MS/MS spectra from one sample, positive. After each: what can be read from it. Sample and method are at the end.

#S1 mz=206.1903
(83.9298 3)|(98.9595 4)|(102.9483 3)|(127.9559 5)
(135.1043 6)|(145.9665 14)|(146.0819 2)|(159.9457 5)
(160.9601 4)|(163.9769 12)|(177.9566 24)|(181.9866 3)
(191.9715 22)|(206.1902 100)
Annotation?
Reads as inorganic or metal-containing ion. Retention 12.1 min.

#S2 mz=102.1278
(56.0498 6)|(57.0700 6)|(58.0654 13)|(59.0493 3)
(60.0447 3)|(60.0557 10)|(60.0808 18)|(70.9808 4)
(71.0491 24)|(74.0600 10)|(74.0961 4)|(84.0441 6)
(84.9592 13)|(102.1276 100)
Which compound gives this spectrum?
Ion formula C6H16N+; adduct and structure open. Retention 12.1 min.

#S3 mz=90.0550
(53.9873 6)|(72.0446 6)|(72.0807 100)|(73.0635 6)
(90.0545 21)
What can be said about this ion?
Ion formula C3H8NO2+; adduct and structure open. Some main peaks are unassigned, so the spectrum may be mixed. Retention 12.1 min.

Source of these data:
Organism or sample type: Mus musculus
Acquired on: Q Exactive HF
This injection: material: pancreatic islets
Title: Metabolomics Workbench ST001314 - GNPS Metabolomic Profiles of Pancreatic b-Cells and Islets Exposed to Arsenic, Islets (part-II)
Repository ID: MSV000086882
